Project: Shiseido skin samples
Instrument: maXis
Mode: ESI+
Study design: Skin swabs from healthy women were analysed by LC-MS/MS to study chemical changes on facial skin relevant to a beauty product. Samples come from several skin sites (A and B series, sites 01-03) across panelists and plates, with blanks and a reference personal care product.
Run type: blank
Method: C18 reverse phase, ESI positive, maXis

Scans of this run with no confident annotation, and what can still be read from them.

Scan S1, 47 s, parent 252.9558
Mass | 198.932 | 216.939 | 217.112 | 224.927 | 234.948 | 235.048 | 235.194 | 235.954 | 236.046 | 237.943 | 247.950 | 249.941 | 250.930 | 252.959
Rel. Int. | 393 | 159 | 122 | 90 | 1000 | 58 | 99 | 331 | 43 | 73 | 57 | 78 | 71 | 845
Reads as inorganic or metal-containing ion. Estimated probability 0.80.

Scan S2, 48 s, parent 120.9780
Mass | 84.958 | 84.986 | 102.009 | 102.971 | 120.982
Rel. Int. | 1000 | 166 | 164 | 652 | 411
Reads as inorganic or metal-containing ion. This scan alone may not settle the call. Estimated probability 0.77.

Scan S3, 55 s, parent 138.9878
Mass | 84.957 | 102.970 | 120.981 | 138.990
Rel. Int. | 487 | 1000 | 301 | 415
Best ion formula, uncertain: C3H7O2S2+. This scan alone may not settle the call.

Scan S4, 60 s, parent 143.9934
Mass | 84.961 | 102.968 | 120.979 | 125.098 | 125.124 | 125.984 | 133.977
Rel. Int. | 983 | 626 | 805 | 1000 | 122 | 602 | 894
Reads as inorganic or metal-containing ion. This scan alone may not settle the call. Estimated probability 0.70.

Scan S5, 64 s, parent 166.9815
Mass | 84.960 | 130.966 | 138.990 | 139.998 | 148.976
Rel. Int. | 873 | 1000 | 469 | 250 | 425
Reads as inorganic or metal-containing ion. This scan alone may not settle the call. Estimated probability 0.71.

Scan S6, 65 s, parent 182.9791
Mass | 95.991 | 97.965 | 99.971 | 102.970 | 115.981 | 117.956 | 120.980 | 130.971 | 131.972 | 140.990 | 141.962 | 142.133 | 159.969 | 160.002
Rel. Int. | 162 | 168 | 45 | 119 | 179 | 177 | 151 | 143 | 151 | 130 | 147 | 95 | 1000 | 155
Reads as inorganic or metal-containing ion. This scan alone may not settle the call. Estimated probability 0.77.

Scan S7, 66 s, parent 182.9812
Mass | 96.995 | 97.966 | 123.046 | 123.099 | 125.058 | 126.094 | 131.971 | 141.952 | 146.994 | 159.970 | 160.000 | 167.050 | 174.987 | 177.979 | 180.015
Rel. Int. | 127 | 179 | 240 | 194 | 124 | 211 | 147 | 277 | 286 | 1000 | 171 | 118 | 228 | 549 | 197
Reads as inorganic or metal-containing ion. This scan alone may not settle the call. Estimated probability 0.77.

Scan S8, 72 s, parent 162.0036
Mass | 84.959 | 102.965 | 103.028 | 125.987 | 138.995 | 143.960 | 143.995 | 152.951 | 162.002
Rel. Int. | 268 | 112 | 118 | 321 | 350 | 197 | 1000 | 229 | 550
Reads as inorganic or metal-containing ion. Estimated probability 0.80.

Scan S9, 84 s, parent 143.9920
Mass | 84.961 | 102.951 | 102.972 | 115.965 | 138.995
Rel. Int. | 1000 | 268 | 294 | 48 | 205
Reads as inorganic or metal-containing ion. This scan alone may not settle the call. Estimated probability 0.74.

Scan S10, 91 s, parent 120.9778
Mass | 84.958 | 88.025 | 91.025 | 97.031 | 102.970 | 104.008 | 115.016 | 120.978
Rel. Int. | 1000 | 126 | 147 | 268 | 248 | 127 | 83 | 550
Reads as inorganic or metal-containing ion. Estimated probability 0.80.

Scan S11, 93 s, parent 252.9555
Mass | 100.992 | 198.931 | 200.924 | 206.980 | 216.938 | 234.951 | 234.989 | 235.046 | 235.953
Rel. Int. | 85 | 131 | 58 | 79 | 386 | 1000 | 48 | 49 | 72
Reads as inorganic or metal-containing ion. Estimated probability 0.80.

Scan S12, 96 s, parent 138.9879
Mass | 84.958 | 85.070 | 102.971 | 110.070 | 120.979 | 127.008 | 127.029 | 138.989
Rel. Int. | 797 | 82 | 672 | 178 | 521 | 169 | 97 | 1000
Reads as inorganic or metal-containing ion. This scan alone may not settle the call. Estimated probability 0.51.

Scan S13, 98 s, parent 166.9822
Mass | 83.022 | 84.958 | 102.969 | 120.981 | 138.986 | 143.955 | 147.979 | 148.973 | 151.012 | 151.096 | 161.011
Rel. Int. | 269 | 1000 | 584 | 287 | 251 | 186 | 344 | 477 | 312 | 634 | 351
Reads as inorganic or metal-containing ion. This scan alone may not settle the call. Estimated probability 0.74.

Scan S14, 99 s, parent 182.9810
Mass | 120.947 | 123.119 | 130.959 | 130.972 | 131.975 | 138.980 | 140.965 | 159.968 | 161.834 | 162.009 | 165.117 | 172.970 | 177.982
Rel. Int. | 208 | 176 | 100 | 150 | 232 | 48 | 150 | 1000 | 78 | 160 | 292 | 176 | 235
Reads as inorganic or metal-containing ion. This scan alone may not settle the call. Estimated probability 0.66.

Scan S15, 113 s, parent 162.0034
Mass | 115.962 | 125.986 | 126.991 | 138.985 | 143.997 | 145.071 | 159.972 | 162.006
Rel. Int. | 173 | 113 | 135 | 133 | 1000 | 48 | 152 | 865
Reads as inorganic or metal-containing ion. This scan alone may not settle the call. Estimated probability 0.64.

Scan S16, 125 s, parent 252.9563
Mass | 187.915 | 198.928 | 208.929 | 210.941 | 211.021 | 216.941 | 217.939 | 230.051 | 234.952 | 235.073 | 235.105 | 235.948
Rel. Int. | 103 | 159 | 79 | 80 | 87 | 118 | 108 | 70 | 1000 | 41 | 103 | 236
Reads as inorganic or metal-containing ion. Estimated probability 0.80.

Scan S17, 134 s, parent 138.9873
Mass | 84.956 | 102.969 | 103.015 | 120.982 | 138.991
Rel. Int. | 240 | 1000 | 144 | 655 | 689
Reads as inorganic or metal-containing ion. This scan alone may not settle the call. Estimated probability 0.74.

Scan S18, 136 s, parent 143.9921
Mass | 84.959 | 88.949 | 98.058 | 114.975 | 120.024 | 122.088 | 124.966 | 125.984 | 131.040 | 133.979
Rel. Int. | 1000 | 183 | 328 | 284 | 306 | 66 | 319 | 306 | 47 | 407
Reads as inorganic or metal-containing ion. This scan alone may not settle the call. Estimated probability 0.70.

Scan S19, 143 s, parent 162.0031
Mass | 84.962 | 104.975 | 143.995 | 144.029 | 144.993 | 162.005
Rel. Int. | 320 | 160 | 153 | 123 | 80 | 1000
Reads as inorganic or metal-containing ion. This scan alone may not settle the call. Estimated probability 0.59.

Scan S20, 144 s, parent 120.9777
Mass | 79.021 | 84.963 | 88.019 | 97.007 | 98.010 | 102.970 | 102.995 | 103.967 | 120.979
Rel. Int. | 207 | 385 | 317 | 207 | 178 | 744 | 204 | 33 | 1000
Reads as inorganic or metal-containing ion. This scan alone may not settle the call. Estimated probability 0.74.

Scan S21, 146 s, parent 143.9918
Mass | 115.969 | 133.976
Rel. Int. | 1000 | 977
Reads as inorganic or metal-containing ion. This scan alone may not settle the call. Estimated probability 0.74.

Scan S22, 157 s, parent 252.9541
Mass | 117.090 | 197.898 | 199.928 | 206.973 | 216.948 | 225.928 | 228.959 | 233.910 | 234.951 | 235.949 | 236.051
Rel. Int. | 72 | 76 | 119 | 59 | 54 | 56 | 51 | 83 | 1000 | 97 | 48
Reads as inorganic or metal-containing ion. Estimated probability 0.80.
